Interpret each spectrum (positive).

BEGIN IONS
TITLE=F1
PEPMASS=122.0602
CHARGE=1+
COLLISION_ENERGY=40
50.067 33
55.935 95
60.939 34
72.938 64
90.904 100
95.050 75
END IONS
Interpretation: Tentative composition C7H8NO+. The call may need more than this one scan. Much of the strong signal is not assigned to this ion. The spectrum may be mixed. Elutes at 3.9 min.

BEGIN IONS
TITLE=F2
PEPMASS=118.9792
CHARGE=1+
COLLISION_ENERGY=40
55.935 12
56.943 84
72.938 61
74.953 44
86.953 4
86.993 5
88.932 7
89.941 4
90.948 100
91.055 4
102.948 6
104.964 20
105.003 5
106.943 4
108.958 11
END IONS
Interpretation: Reads as inorganic or metal-containing ion. The spectrum may be mixed. Elutes at 3.9 min.

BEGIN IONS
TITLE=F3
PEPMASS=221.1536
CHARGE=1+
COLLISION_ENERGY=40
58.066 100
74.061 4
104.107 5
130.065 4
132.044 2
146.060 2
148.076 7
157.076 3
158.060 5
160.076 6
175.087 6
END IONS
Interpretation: Fragments with one fitting formula: 58.066 C3H8N+. The spectrum may be mixed. Elutes at 3.9 min.

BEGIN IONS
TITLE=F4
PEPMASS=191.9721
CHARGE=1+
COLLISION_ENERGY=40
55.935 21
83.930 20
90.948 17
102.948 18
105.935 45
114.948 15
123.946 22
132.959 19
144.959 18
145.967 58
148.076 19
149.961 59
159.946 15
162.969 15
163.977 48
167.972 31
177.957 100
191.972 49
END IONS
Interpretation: Reads as inorganic or metal-containing ion. The spectrum may be mixed. Elutes at 3.9 min.

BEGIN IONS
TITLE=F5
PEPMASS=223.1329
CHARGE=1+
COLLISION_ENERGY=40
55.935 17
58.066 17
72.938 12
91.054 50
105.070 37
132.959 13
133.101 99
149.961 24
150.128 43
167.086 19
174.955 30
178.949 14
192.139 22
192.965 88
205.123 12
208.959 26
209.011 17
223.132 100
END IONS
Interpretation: Fragments with one fitting formula: 150.128 C10H16N+, 133.101 C10H13+, 105.070 C8H9+, 91.054 C7H7+, 58.066 C3H8N+. Often a marker: 91.054 (benzyl or tropylium); isomers are possible. The spectrum may be mixed. Elutes at 4.0 min.

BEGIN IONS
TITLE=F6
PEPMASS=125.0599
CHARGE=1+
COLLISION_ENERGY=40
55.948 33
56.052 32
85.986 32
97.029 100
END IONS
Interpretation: Ion C7H9O2+, likely [M+H]+ of C7H8O2; structure open. The spectrum may be mixed. Elutes at 4.1 min.
Annotated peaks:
  97.029 C5H5O2+ (C2H4 lost)

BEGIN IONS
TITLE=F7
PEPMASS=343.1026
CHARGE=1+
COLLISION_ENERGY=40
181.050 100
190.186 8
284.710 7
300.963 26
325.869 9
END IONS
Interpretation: Precursor loses C6H10O5 to 181.050. Tentative formulas, best first: C15H19O9+ 0.41. Elutes at 4.2 min.

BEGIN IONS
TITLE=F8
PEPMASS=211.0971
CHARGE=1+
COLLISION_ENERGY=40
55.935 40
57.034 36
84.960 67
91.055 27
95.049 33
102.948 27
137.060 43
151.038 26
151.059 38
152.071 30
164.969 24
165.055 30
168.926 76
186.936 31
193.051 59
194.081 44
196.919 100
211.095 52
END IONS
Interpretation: Precursor loses C2H6O to 165.055. Fragments with one fitting formula: 152.071 C8H10NO2+, 95.049 C6H7O+, 91.055 C7H7+, 57.034 C3H5O+. Often a marker: 91.055 (benzyl or tropylium); isomers are possible. The spectrum may be mixed. Elutes at 4.3 min.

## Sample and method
Species: Triticum aestivum
MS platform: Thermo Q Exactive HF-X Orbitrap
Material: grain
Strain: Zhengmai 7698
Method: positive polarity, C18
Extract: 80% methanol
This injection: cultivar: ZM7698; chromatography: Reversed phase; Thermo Hypersil GOLD C18 (100 x 2.1mm, 1.9um)
Data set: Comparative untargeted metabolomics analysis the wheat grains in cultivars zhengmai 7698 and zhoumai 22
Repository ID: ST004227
